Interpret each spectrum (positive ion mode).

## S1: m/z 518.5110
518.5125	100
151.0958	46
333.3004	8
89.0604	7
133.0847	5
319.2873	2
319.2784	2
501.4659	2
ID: Likely formula C31H64O4 ([M+NH4]+, ion C31H68NO4+). Likely class: Organooxygen compounds. (p = 0.72). It comes off at 445 s.
Chance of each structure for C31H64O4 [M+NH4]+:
- 2-[2-(2-pentacosoxyethoxy)ethoxy]ethanol, CCCCCCCCCCCCCCCCCCCCCCCCCOCCOCCOCCO: 39%
- 1-[2-[2-(2-dodecoxyethoxy)ethoxy]ethoxy]tridecane, CCCCCCCCCCCCCOCCOCCOCCOCCCCCCCCCCCC: 19%
- none of these: 42%
Assigned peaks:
- 518.5125 = precursor
- 333.3004 = C19H41O4+
- 151.0958 = C6H15O4+

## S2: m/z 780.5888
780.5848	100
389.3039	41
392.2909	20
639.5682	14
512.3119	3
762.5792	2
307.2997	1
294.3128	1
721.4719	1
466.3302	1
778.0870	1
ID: Tentatively the lipid PE O-40:5 (C45H82NO7P, [M+H]+). (p = 0.52). It comes off at 464 s.
Assigned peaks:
- 780.5848 = precursor
- 639.5682 = C43H75O3+
- 512.3119 = C27H47NO6P+
- 392.2909 = C20H43NO4P+
- 389.3039 = C25H41O3+

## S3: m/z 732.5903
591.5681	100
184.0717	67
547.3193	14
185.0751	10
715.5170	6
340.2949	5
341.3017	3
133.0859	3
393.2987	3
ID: Ion formula probably C41H83NO7P+. Likely class: Glycerophospholipids. (p = 0.82). It comes off at 474 s.
Assigned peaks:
- 591.5681 = C39H75O3+
- 184.0717 = C9H12O4+•

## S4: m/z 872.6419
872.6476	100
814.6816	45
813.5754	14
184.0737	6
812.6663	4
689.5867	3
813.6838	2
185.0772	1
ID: Ion formula probably C50H92NNaO7P+. It comes off at 490 s.

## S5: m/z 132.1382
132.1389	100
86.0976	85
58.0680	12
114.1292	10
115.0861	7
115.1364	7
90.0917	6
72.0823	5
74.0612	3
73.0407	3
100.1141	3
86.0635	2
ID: The ion is C7H18NO+. This scan alone may not settle the call. It comes off at 496 s.

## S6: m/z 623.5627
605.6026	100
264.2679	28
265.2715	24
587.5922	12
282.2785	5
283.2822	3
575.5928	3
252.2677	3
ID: Ion formula probably C39H75O5+. Some main peaks are unassigned, so the spectrum may be mixed. It comes off at 507 s.

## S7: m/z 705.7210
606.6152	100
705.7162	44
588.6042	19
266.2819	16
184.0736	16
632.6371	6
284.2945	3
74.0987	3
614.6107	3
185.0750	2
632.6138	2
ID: Formula candidates: C46H93N2O2+ 0.43. It comes off at 514 s.

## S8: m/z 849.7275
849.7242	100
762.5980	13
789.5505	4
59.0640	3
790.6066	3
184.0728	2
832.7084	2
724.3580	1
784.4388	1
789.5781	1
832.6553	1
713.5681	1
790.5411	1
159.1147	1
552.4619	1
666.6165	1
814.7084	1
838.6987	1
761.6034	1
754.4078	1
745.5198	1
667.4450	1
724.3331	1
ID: Ion formula probably C51H97N2O7+. This ion alone may not settle the call. It comes off at 528 s.

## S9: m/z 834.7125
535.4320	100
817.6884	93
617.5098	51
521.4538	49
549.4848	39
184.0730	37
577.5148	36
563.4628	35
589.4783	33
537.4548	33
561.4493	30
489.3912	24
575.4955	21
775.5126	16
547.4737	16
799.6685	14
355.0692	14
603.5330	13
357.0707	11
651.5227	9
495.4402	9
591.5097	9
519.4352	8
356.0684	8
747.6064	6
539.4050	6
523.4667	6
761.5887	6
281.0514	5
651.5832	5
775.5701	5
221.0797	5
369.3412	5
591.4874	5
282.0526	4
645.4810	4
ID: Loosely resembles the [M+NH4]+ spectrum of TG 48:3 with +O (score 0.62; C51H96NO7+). Precursor loses NH3 to 817.6884. It comes off at 536 s.

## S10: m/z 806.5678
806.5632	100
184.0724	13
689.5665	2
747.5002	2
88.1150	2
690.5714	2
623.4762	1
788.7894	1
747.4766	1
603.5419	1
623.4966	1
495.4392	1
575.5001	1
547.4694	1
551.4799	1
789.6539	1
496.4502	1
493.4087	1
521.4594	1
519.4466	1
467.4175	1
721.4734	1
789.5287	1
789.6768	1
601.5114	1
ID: Likely formula C46H80NO8P ([M+H]+, ion C46H81NO8P+). Likely class: Glycerophospholipids. (p = 0.84). It comes off at 544 s.
Assigned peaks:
- 806.5632 = precursor
- 747.5002 = C43H72O8P+
- 690.5714 = C43H79O4P+•
- 623.4762 = C37H68O5P+
- 575.5001 = C37H67O4+
- 547.4694 = C35H63O4+
- 496.4502 = C34H58NO+
- 495.4392 = C31H59O4+
- 184.0724 = C5H15NO4P+

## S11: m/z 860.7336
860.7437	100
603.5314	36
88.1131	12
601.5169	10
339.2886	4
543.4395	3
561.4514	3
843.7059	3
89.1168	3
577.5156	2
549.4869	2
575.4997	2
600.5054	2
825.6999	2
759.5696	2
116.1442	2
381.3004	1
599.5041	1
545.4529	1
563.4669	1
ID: Ion formula probably C53H98NO7+. (p = 0.66). It comes off at 559 s.
Assigned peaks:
- 843.7059 = C53H95O7+
- 825.6999 = C53H93O6+
- 603.5314 = C39H71O4+
- 601.5169 = C39H69O4+
- 577.5156 = C37H69O4+
- 575.4997 = C37H67O4+
- 561.4514 = C35H61O5+
- 549.4869 = C35H65O4+
- 543.4395 = C35H59O4+
- 339.2886 = C21H39O3+
- 116.1442 = C7H18N+
- 88.1131 = C5H14N+

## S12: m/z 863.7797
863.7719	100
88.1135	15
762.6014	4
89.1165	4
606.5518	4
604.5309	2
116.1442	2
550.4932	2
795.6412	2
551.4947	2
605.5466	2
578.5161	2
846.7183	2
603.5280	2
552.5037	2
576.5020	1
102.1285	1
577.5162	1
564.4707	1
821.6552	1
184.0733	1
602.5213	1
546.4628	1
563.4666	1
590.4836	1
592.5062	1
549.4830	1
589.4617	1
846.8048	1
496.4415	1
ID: Fragments with one fitting formula: 116.1442 C7H18N+, 102.1285 C6H16N+. It comes off at 576 s.

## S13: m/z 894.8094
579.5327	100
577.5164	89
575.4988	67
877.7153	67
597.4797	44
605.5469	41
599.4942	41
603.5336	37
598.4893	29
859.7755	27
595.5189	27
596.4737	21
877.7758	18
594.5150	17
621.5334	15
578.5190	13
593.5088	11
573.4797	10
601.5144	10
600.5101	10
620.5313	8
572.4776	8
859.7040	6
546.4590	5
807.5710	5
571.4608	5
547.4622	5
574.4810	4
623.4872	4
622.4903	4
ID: Ion formula probably C55H108NO7+. It comes off at 580 s.

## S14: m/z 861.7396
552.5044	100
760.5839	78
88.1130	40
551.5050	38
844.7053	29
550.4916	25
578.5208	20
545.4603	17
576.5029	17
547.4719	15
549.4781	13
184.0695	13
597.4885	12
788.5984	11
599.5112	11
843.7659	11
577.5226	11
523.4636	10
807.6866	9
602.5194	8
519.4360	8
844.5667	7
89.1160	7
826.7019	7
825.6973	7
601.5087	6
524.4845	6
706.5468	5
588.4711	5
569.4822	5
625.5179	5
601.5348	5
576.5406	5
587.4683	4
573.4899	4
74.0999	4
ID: Ion formula probably C53H98NO7+. The selected precursor is its M+1 isotope peak. It comes off at 583 s.

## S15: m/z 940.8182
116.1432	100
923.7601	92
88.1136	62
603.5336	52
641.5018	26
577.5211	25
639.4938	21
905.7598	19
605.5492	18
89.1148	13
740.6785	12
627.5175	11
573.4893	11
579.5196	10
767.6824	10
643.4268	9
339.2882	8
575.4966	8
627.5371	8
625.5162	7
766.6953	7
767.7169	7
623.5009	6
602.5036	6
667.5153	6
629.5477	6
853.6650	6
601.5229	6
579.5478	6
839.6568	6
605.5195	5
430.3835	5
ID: Ion formula probably C60H108NO6+. The selected precursor is its M+2 isotope peak. (p = 0.80). It comes off at 584 s.

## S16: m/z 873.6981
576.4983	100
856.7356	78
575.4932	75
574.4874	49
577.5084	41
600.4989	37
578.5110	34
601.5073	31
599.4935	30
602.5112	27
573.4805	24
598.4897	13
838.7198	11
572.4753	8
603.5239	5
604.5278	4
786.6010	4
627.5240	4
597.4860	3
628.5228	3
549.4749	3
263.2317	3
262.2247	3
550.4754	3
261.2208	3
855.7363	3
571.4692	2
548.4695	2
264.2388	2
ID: Ion formula probably C55H94NaO6+. This ion alone may not settle the call. It comes off at 598 s.

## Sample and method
Sample origin: Homo sapiens
Run details: method: positive mode; material: postmortem serum; clinical group: control (non-SIDS death)
Project: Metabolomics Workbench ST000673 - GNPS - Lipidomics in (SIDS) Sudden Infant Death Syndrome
Tags: Metabolomics Workbench, ST000673, MS analysis
